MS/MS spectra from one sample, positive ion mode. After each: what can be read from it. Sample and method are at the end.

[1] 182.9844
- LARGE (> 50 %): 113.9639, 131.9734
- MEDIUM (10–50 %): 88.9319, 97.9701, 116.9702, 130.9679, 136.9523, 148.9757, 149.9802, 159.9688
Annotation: Reads as inorganic or metal-containing ion. Observed at 12.4 min.

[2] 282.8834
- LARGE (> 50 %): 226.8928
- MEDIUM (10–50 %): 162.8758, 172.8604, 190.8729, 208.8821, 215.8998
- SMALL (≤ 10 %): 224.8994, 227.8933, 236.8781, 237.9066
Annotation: Reads as inorganic or metal-containing ion. Observed at 12.5 min.

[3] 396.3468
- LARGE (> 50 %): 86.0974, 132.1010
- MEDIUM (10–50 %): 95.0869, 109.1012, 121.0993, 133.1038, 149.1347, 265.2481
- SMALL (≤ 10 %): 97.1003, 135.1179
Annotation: Probably FA 18:1 amide of leucine, C24H45NO3, as [M+H]+. Observed at 8.3 min.

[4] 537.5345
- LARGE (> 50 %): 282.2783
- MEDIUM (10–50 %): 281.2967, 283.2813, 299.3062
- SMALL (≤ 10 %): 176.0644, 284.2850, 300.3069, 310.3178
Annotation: Likely formula C34H68N2O2 ([M+H]+, ion C34H69N2O2+). This scan alone may not settle the call. Observed at 11.2 min.
Assigned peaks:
- 282.2783: C18H36NO+
- 299.3062: C18H39N2O+
Ranked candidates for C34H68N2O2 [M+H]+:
- N-[2-(hexadecanoylamino)ethyl]hexadecanamide, CCCCCCCCCCCCCCCC(=O)NCCNC(=O)CCCCCCCCCCCCCCC 0.45
- not listed 0.55

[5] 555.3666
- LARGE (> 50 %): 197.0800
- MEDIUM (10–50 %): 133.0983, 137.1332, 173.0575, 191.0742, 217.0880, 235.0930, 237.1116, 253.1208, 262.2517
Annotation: Best ion formula, uncertain: C34H51O6+. Observed at 8.6 min.
Assigned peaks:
- 137.1332: C10H17+
- 197.0800: C10H13O4+
- 237.1116: C13H17O4+

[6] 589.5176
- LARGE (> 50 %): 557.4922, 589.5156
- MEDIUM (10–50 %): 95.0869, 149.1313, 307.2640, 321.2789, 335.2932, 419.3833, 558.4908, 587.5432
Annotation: Composition C38H69O4+; not identified further. Observed at 8.9 min.

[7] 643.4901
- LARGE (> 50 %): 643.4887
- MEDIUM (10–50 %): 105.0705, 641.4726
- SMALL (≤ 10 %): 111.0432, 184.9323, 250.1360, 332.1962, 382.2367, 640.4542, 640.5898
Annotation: Best ion formula, uncertain: C38H68NaO6+. Observed at 9.4 min.

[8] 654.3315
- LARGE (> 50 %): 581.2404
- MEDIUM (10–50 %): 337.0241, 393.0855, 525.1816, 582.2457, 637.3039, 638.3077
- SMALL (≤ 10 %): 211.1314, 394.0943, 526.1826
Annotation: Best ion formula, uncertain: C33H54NO8P2+. This spectrum alone may not be enough to confirm it. Observed at 8.1 min.
Assigned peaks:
- 337.0241: C11H15O8P2+
- 393.0855: C15H23O8P2+
- 525.1816: C25H35O8P2+
- 581.2404: C29H43O8P2+ (C4H11N lost)
- 637.3039: C33H51O8P2+ (NH3 lost)
Ranked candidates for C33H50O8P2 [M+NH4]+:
- CC(C)(C)c1ccc(OP2(=O)OCC3(CO2)COP(=O)(Oc2ccc(C(C)(C)C)cc2C(C)(C)C)OC3)c(C(C)(C)C)c1 0.30
- not listed 0.70

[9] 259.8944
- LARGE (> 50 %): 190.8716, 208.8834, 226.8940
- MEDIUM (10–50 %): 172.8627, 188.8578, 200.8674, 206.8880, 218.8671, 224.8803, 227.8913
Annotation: Reads as inorganic or metal-containing ion. Observed at 12.3 min.

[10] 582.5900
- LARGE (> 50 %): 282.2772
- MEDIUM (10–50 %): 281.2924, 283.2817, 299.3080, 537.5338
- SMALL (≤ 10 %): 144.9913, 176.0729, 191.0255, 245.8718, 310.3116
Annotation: Best ion formula, uncertain: C36H76N3O2+. This scan alone may not settle the call. Observed at 11.2 min.

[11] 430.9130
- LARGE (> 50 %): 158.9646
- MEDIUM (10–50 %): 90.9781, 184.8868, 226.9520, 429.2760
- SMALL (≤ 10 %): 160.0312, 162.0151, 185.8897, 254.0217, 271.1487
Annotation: Likely salt cluster ion: C6H6O12Na7+. Observed at 12.1 min.

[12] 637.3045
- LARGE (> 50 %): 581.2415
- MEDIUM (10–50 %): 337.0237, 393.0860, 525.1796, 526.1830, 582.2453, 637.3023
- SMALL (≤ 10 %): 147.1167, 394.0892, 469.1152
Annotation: Best ion formula, uncertain: C33H51O8P2+. Observed at 8.1 min.
Assigned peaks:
- 147.1167: C11H15+
- 337.0237: C11H15O8P2+
- 393.0860: C15H23O8P2+
- 525.1796: C25H35O8P2+
- 581.2415: C29H43O8P2+ (C4H8 lost)
- 637.3023: C33H51O8P2+ precursor
Ranked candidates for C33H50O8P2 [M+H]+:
- CC(C)(C)c1ccc(OP2(=O)OCC3(CO2)COP(=O)(Oc2ccc(C(C)(C)C)cc2C(C)(C)C)OC3)c(C(C)(C)C)c1 0.47
- not listed 0.53

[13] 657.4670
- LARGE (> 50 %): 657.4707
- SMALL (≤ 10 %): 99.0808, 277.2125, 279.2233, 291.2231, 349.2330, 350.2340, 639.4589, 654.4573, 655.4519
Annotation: Mass differences fit H2O to 639.4589. By mass alone: 99.0808 C6H11O+. Observed at 9.3 min.

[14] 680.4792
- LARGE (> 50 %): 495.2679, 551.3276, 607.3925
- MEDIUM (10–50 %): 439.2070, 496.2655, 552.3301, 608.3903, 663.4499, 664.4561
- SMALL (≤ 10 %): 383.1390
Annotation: Best ion formula, uncertain: C42H67NO4P+. Observed at 10.8 min.

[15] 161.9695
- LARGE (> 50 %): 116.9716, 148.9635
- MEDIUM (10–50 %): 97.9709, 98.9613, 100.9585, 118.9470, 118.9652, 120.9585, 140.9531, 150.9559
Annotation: Reads as inorganic or metal-containing ion. Observed at 12.2 min.

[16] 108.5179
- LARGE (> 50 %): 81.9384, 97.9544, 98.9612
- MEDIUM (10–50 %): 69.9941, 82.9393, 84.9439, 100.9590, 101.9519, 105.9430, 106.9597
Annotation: Reads as inorganic or metal-containing ion. Observed at 12.2 min.

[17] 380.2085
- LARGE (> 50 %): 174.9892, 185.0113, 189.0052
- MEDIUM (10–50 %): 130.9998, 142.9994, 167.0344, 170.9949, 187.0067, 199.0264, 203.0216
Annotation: Reads as metal adduct ion. Observed at 8.4 min.

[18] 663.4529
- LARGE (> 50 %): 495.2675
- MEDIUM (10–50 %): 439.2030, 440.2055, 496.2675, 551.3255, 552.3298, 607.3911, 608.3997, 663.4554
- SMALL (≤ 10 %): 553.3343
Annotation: Composition C42H64O4P+; not identified further. Observed at 10.8 min.

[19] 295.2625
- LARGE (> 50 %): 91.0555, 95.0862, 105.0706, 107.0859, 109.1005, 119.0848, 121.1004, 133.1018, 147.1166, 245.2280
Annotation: Likely formula C19H34O2 ([M+H]+, ion C19H35O2+). Observed at 8.9 min.
Assigned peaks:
- 95.0862: C7H11+
- 105.0706: C8H9+
- 107.0859: C8H11+
- 109.1005: C8H13+
- 119.0848: C9H11+
- 121.1004: C9H13+
- 133.1018: C10H13+
- 147.1166: C11H15+

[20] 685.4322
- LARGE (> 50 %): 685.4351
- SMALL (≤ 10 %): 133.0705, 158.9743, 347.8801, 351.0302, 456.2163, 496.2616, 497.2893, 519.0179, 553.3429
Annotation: Best ion formula, uncertain: C42H63NaO4P+. This scan alone may not settle the call. Observed at 10.7 min.

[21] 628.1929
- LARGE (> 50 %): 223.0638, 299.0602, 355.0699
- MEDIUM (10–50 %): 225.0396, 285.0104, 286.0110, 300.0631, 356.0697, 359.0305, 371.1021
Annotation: Reads as siloxane background ion. Observed at 8.8 min.

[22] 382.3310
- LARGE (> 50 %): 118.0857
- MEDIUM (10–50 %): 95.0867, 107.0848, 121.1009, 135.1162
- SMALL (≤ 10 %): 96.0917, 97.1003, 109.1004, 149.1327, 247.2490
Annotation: Tentatively the lipid FA 18:1 amide of norvaline (C23H43NO3, [M+H]+). Observed at 8.1 min.
Assigned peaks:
- 97.1003: C7H13+
- 107.0848: C8H11+
- 109.1004: C8H13+
- 118.0857: C5H12NO2+
- 121.1009: C9H13+
- 135.1162: C10H15+
- 149.1327: C11H17+

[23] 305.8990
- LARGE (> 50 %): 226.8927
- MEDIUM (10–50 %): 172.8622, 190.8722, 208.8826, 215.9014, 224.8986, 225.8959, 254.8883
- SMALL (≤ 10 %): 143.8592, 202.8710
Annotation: Reads as inorganic or metal-containing ion. Observed at 12.4 min.

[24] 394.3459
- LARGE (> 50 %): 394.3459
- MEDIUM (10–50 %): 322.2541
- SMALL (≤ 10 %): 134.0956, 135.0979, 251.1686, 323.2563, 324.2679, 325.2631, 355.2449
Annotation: Tentatively DODPA, CC(C)(C)CC(C)(C)c1ccc(Nc2ccc(C(C)(C)CC(C)(C)C)cc2)cc1 (C28H43N, [M+H]+). Observed at 9.7 min.

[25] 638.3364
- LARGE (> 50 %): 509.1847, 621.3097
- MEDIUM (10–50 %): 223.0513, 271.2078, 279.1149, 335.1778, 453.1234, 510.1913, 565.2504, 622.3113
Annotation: Tentatively CC(C)(C)c1ccc(OP2OCC3(CO2)COP(=O)(Oc2ccc(C(C)(C)C)cc2C(C)(C)C)OC3)c(C(C)(C)C)c1 (C33H50O7P2, [M+NH4]+). Observed at 9.1 min.
Assigned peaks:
- 223.0513: C11H12O3P+
- 279.1149: C15H20O3P+
- 335.1778: C19H28O3P+
- 453.1234: C21H27O7P2+
- 509.1847: C25H35O7P2+
- 510.1913: C25H36O7P2+•
- 621.3097: C33H51O7P2+ (NH3 lost)
Ranked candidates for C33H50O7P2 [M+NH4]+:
- CC(C)(C)c1ccc(OP2OCC3(CO2)COP(=O)(Oc2ccc(C(C)(C)C)cc2C(C)(C)C)OC3)c(C(C)(C)C)c1 0.54
- not listed 0.46

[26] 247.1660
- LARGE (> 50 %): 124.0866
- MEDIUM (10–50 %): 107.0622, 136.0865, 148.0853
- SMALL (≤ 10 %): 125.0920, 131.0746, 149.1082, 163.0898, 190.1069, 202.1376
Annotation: Best ion formula, uncertain: C12H19N6+. Observed at 12.1 min.
Assigned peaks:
- 124.0866: C6H10N3+
- 136.0865: C7H10N3+
- 149.1082: C9H13N2+ (C3H6N4 lost)

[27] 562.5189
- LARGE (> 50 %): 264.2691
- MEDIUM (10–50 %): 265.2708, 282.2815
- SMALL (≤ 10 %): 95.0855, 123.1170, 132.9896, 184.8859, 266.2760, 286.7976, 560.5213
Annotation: Best ion formula, uncertain: C36H68NO3+. This ion alone may not settle the call. Observed at 10.1 min.
Assigned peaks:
- 95.0855: C7H11+
- 264.2691: C18H34N+

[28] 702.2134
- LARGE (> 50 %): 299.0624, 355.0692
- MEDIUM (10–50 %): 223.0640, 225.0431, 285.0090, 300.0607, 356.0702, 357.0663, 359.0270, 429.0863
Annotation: Reads as siloxane background ion. Observed at 9.3 min.

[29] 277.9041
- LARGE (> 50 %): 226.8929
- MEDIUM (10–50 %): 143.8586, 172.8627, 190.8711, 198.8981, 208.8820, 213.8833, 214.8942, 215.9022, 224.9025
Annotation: Reads as inorganic or metal-containing ion. Observed at 12.4 min.

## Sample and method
Species: Mus musculus
Mass spectrometer: impact
Study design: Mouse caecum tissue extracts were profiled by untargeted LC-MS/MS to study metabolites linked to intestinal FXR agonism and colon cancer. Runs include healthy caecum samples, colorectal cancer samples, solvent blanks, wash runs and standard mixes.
This injection: material: caecum tissue; method: C18 RP-UHPLC, Bruker Maxis Impact, positive ESI; extract: methanol-water (1:1); health: healthy
Study: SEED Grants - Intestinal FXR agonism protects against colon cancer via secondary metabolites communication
Keywords: SEED Grants, Mouse, GNPS, Metabolomics
